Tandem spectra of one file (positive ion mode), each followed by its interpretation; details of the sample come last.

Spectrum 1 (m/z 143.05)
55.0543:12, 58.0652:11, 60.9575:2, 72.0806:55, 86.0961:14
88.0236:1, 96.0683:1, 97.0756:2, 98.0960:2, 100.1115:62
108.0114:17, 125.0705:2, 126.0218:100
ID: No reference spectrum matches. No formula scored well. Retention 12.7 min.

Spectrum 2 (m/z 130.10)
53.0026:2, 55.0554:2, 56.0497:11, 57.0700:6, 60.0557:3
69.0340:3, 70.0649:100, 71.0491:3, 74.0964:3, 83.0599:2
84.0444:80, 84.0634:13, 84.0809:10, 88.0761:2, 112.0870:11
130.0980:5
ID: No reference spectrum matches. No formula scored well. Fragments with one fitting formula: 57.0700 C4H9+. Retention 12.5 min.

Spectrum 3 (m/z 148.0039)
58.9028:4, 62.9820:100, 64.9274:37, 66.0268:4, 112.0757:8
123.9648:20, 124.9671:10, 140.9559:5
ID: Likely inorganic or metal-containing ion. Confidence 0.80. Retention 12.7 min.

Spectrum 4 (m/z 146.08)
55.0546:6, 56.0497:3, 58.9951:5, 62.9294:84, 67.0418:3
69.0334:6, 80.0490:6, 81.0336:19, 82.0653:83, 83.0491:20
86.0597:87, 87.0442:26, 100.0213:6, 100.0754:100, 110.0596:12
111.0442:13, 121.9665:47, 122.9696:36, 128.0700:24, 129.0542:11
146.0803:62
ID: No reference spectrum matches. No formula scored well. Fragments with one fitting formula: 129.0542 C6H9O3+, 100.0754 C5H10NO+, 87.0442 C4H7O2+, 86.0597 C4H8NO+, 83.0491 C5H7O+, 82.0653 C5H8N+, 80.0490 C5H6N+, 69.0334 C4H5O+, 55.0546 C4H7+. Retention 12.8 min.

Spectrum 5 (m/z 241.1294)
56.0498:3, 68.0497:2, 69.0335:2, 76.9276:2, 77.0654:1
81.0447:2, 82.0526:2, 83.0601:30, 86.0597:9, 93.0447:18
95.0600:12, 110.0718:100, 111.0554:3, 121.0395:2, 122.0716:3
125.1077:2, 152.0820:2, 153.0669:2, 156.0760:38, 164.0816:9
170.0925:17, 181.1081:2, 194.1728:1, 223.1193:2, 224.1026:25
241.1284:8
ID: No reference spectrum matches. No formula scored well. Fragments with one fitting formula: 170.0925 C7H12N3O2+, 95.0600 C5H7N2+, 93.0447 C5H5N2+, 86.0597 C4H8NO+, 83.0601 C4H7N2+. Retention 12.6 min.

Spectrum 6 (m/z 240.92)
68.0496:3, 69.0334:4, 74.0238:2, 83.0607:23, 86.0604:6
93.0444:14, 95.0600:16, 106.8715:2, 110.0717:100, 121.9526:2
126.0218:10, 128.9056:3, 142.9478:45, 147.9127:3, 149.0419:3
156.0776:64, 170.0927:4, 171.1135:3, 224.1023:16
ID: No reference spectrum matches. No formula scored well. Retention 12.8 min.

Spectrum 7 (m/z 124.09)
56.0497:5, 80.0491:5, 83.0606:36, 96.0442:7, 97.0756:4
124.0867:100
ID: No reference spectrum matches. No formula scored well. Retention 12.7 min.

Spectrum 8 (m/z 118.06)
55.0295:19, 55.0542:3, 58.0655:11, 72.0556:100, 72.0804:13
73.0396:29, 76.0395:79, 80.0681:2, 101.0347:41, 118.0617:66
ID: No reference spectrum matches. No formula scored well. Fragments with one fitting formula: 101.0347 C3H5N2O2+, 76.0395 C2H6NO2+, 73.0396 C2H5N2O+, 72.0556 C2H6N3+, 55.0295 C2H3N2+. Retention 12.7 min.

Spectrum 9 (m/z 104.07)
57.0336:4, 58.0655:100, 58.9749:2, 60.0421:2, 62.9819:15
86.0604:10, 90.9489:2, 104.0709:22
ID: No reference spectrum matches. No formula scored well. Fragments with one fitting formula: 86.0604 C4H8NO+, 58.0655 C3H8N+. Retention 12.8 min.

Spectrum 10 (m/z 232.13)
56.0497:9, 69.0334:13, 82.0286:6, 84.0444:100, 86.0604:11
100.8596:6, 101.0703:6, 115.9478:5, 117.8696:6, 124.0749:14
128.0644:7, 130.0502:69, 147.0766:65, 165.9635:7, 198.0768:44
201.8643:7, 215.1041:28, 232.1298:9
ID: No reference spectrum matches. No formula scored well. Fragments with one fitting formula: 147.0766 C5H11N2O3+, 130.0502 C5H8NO3+, 86.0604 C4H8NO+, 84.0444 C4H6NO+, 82.0286 C4H4NO+, 69.0334 C4H5O+, 56.0497 C3H6N+. Retention 12.8 min.

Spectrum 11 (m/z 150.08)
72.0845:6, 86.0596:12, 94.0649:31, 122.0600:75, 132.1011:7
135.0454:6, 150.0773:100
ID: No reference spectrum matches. No formula scored well. Fragments with one fitting formula: 122.0600 C7H8NO+, 94.0649 C6H8N+. Retention 12.6 min.

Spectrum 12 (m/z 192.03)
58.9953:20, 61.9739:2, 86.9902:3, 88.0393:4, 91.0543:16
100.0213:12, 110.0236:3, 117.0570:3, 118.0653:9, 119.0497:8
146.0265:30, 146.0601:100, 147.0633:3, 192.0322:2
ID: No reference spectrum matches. No formula scored well. Retention 12.6 min.

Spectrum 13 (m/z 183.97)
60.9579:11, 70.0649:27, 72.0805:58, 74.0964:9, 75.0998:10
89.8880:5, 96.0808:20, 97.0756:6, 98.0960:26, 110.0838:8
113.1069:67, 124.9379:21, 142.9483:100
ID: Likely inorganic or metal-containing ion. This scan alone may not settle the call. Confidence 0.78. Retention 12.7 min.

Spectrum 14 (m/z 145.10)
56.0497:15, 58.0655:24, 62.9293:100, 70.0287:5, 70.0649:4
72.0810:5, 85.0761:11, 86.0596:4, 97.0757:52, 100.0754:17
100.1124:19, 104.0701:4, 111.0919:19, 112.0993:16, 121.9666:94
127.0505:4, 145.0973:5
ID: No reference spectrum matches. No formula scored well. Retention 12.5 min.

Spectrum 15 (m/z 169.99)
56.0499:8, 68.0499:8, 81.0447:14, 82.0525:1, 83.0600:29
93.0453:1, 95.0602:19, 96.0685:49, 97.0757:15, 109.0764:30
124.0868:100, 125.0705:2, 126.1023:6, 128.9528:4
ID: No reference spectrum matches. No formula scored well. Retention 12.8 min.

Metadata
Sample origin: Homo sapiens
Acquired on: Q Exactive
Sample metadata: clinical group: resistant hypertension patients; method: pHILIC, Q Exactive, positive mode MS/MS; material: urine; extract: chloroform/methanol/water (1:3:1); smoking: ExSmoker
Dataset: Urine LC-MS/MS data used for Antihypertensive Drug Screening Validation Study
